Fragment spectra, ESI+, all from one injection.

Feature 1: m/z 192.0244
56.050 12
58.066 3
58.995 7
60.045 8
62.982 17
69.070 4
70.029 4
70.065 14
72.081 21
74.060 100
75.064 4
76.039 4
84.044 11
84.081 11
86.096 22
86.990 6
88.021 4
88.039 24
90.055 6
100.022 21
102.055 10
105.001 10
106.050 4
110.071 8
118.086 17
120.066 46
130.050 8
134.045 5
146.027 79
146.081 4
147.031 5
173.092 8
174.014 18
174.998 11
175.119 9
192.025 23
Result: Neutral losses: NH3 to 174.998, H2O to 174.014, C5H7NO3 to 62.982. RT = 15 s

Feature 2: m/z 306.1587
56.050 7 C3H6N+
60.045 4 C2H6NO+
60.056 28
70.065 100 C4H8N+
71.069 5
72.081 21 C4H10N+
74.060 7 C3H8NO+
84.044 14 C4H6NO+
84.081 47 C5H10N+
86.096 13 C5H12N+
101.071 4
102.055 4
104.053 7 C4H10NS+
110.071 17 C5H8N3+ (loss of C6H16N2O3S)
112.051 14 C4H6N3O+ (loss of C7H18N2O2S)
112.087 17 C5H10N3+ (loss of C6H14N2O3S)
113.035 4 C4H5N2O2+ (loss of C7H19N3OS)
115.087 7 C5H11N2O+ (loss of C6H13N3O2S)
116.071 5 C5H10NO2+ (loss of C6H14N4OS)
129.102 33 C6H13N2O+ (loss of C5H11N3O2S)
130.050 5 C5H8NO3+ (loss of C6H16N4S)
140.082 6 C6H10N3O+ (loss of C5H14N2O2S)
148.061 3
156.077 4
157.108 7 C6H13N4O+ (loss of C5H11NO2S)
158.092 9 C6H12N3O2+ (loss of C5H12N2OS)
173.129 11 C8H17N2O2+ (loss of C3H7N3OS)
174.070 5 C6H12N3OS+ (loss of C5H12N2O2)
175.119 49 C6H15N4O2+ (loss of C5H9NOS)
176.122 4
201.124 3
246.127 7 C10H20N3O2S+ (loss of CH4N2O)
247.111 8 C10H19N2O3S+ (loss of CH5N3)
289.133 21 C11H21N4O3S+ (loss of NH3)
290.136 3
306.159 97 C11H24N5O3S+ (precursor)
Result: Ion formula probably C11H24N5O3S+. This scan alone may not settle the call. RT = 18 s.
Possible structures for C11H23N5O3S [M+H]+ (probability): Arginylmethionine, CSCCC(NC(=O)C(N)CCCNC(=N)N)C(=O)O: 26% | methionylarginine, CSCCC(N)C(=O)NC(CCCNC(=N)N)C(=O)O: 3% | something else: 71%

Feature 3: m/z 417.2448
60.056 10
70.065 75 C4H8N+
72.081 48 C4H10N+
74.060 8 C3H8NO+
84.045 16 C4H6NO+
84.081 76 C5H10N+
85.084 7
86.096 100 C5H12N+
95.060 8 C5H7N2+
102.055 10 C4H8NO2+
110.071 39 C5H8N3+
112.087 20 C5H10N3+
115.087 16 C5H11N2O+
129.102 99 C6H13N2O+
130.050 8 C5H8NO3+
132.102 9 C6H14NO2+
147.077 8 C5H11N2O3+
148.061 10 C5H10NO4+
152.082 60 C7H10N3O+
156.077 9 C6H10N3O2+
157.108 8 C6H13N4O+
158.092 8 C6H12N3O2+
175.119 23 C6H15N4O2+
183.150 9 C10H19N2O+
225.171 9 C11H21N4O+ (loss of C6H12N2O5)
236.103 8
253.166 26
255.145 15 C11H19N4O3+ (loss of C6H14N2O3)
270.192 14 C12H24N5O2+ (loss of C5H9NO4)
279.145 10
287.135 12 C11H19N4O5+ (loss of C6H14N2O)
288.203 36 C12H26N5O3+ (loss of C5H7NO3)
289.206 7
297.156 34 C13H21N4O4+ (loss of C4H12N2O2)
381.177 15
417.245 81 C17H33N6O6+ (precursor)
Result: [M+H]+ of C17H32N6O6; a weak lead is Ile-Arg-Glu, CCC(C)C(N)C(=O)NC(CCCN=C(N)N)C(=O)NC(CCC(=O)O)C(=O)O or something close to it. RT = 21 s

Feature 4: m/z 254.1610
70.065 3
125.071 3
136.076 3
167.118 8 C9H15N2O+ (loss of C2H5N3O)
194.129 16 C10H16N3O+ (loss of CH4N2O)
195.113 99 C10H15N2O2+ (loss of CH5N3)
196.117 11
237.134 6 C11H17N4O2+ (loss of NH3)
254.161 100 C11H20N5O2+ (precursor)
Result: [M+H]+ of C11H19N5O2; a weak lead is Verpacamide A, NC(N)=NCCCC1NC(=O)C2CCCN2C1=O or something close to it. Likely class: Carboxylic acids and derivatives. RT = 22 s.
Possible structures for C11H19N5O2 [M+H]+ (probability): Verpacamide A, NC(N)=NCCCC1NC(=O)C2CCCN2C1=O: 60% | something else: 40%

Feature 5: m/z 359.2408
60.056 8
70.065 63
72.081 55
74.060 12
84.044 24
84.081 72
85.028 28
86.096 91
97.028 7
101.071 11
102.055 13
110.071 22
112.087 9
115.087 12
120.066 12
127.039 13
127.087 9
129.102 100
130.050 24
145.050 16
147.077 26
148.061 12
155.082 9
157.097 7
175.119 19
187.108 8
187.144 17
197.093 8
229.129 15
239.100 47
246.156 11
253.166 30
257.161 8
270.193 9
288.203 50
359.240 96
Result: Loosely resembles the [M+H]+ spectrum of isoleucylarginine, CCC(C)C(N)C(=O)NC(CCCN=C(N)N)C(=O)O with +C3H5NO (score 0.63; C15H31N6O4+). Low-mass fragments fit 157.097 C7H13N2O2+, 155.082 C7H11N2O2+, 148.061 C5H10NO4+, 147.077 C5H11N2O3+, 145.050 C6H9O4+, 130.050 C5H8NO3+, 129.102 C6H13N2O+, 127.087 C6H11N2O+, 127.039 C6H7O3+, 120.066 C4H10NO3+, 115.087 C5H11N2O+, 112.087 C5H10N3+, 110.071 C5H8N3+, 102.055 C4H8NO2+, 101.071 C4H9N2O+, 97.028 C5H5O2+, 86.096 C5H12N+, 85.028 C4H5O2+, 84.081 C5H10N+, 84.044 C4H6NO+, 74.060 C3H8NO+, 72.081 C4H10N+, 70.065 C4H8N+. RT = 23 s

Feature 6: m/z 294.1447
55.055 3
56.050 3
60.045 3
69.070 3
70.029 4
70.065 22 C4H8N+
72.081 28 C4H10N+
74.060 6 C3H8NO+
84.044 13 C4H6NO+
84.081 93 C5H10N+
85.084 4
86.096 44 C5H12N+
88.039 4 C3H6NO2+
101.071 3
101.107 3
102.055 4 C4H8NO2+ (loss of C10H12N2O2)
110.071 10 C5H8N3+ (loss of C9H12O4)
112.087 3
115.087 3
120.081 100 C8H10N+ (loss of C6H10N2O4)
121.084 8
129.102 44 C6H13N2O+ (loss of C8H7NO3)
130.050 47 C5H8NO3+ (loss of C9H12N2O)
130.086 4 C6H12NO2+ (loss of C8H8N2O2)
130.106 3
132.102 3
136.076 8 C8H10NO+ (loss of C6H10N2O3)
147.077 64 C5H11N2O3+ (loss of C9H9NO)
147.113 7 C6H15N2O2+ (loss of C8H5NO2)
148.080 3
165.102 5 C9H13N2O+ (loss of C5H7NO3)
182.081 3
276.145 3
277.118 7 C14H17N2O4+ (loss of NH3)
277.154 4
294.144 9 C14H20N3O4+ (precursor)
Result: [M+H]+ of C14H19N3O4; a weak lead is Gln-Phe, NC(=O)CCC(N)C(=O)NC(Cc1ccccc1)C(=O)O or something close to it. Likely class: Carboxylic acids and derivatives. RT = 28 s.
Possible structures for C14H19N3O4 [M+H]+ (probability): Gln-Phe, NC(=O)CCC(N)C(=O)NC(Cc1ccccc1)C(=O)O: 40% | Phe-Gln, NC(=O)CCC(NC(=O)C(N)Cc1ccccc1)C(=O)O: 3% | something else: 57%

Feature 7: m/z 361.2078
69.070 2
70.065 8 C4H8N+
72.081 9 C4H10N+
74.060 6 C3H8NO+
84.044 7 C4H6NO+
84.081 12 C5H10N+
86.096 100 C5H12N+
87.100 5
101.071 5 C4H9N2O+
102.055 4 C4H8NO2+
110.071 6 C5H8N3+
120.066 4 C4H10NO3+
129.102 16 C6H13N2O+
130.050 6 C5H8NO3+
131.118 14 C6H15N2O+
142.123 4 C8H16NO+
143.118 4
147.077 4 C5H11N2O3+
148.061 6 C5H10NO4+
187.144 24 C9H19N2O2+ (loss of C6H10N2O4)
201.124 12 C9H17N2O3+ (loss of C6H12N2O3)
208.097 3
213.087 6 C9H13N2O4+ (loss of C6H16N2O2)
215.139 11 C10H19N2O3+ (loss of C5H10N2O3)
225.123 5 C11H17N2O3+ (loss of C4H12N2O3)
230.113 7 C9H16N3O4+ (loss of C6H13NO2)
231.098 5 C9H15N2O5+ (loss of C6H14N2O)
242.150 10 C11H20N3O3+ (loss of C4H9NO3)
243.134 3
249.108 4 C9H17N2O6+ (loss of C6H12N2)
343.198 2
Result: [M+H]+ of C15H28N4O6; a weak lead is Leu-Gln-Thr, CC(C)CC(N)C(=O)NC(CCC(N)=O)C(=O)NC(C(=O)O)C(C)O or something close to it. RT = 30 s.
Possible structures for C15H28N4O6 [M+H]+ (probability): Leu-Gln-Thr, CC(C)CC(N)C(=O)NC(CCC(N)=O)C(=O)NC(C(=O)O)C(C)O: 33% | Leu-Thr-Gln, CC(C)CC(N)C(=O)NC(C(=O)NC(CCC(N)=O)C(=O)O)C(C)O: 5% | Ile-Gln-Thr, CCC(C)C(N)C(=O)NC(CCC(N)=O)C(=O)NC(C(=O)O)C(C)O: 5% | something else: 57%

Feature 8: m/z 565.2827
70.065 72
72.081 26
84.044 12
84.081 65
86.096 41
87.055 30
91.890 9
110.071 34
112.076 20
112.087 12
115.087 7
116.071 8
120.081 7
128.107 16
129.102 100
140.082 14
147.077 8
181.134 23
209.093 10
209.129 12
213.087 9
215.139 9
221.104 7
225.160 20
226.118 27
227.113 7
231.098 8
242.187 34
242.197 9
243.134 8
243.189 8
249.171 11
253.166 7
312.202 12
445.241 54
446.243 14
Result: Candidate ion formulas, none certain: C22H41N6O11+, score 0.72. The first would be C22H40N6O11 as [M+H]+. If C22H41N6O11+: assigned ions: 253.166 C12H21N4O2+, 249.171 C13H21N4O+, 243.134 C11H19N2O4+, 242.197 C11H24N5O+, 242.187 C12H24N3O2+, 231.098 C9H15N2O5+, 226.118 C10H16N3O3+, 225.160 C12H21N2O2+, 221.104 C10H13N4O2+, 215.139 C10H19N2O3+, 213.087 C9H13N2O4+, 209.129 C11H17N2O2+, 209.093 C10H13N2O3+, 181.134 C10H17N2O+, 147.077 C5H11N2O3+, 140.082 C6H10N3O+, 129.102 C6H13N2O+, 128.107 C7H14NO+, 120.081 C8H10N+, 116.071 C5H10NO2+, 115.087 C5H11N2O+, 112.087 C5H10N3+, 112.076 C6H10NO+, 110.071 C5H8N3+, 87.055 C3H7N2O+, 86.096 C5H12N+, 84.081 C5H10N+, 84.044 C4H6NO+, 72.081 C4H10N+, 70.065 C4H8N+. RT = 34 s

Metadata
Sample origin: Clostridium sordelli
Instrument: Q Exactive
Preparation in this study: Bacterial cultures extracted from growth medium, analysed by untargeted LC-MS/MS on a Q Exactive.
Sample metadata: material: bacterial culture; treatment: no bile acids (control); strain: G001950115 | Paraclostridium sordellii A032; time: 0 h
Project: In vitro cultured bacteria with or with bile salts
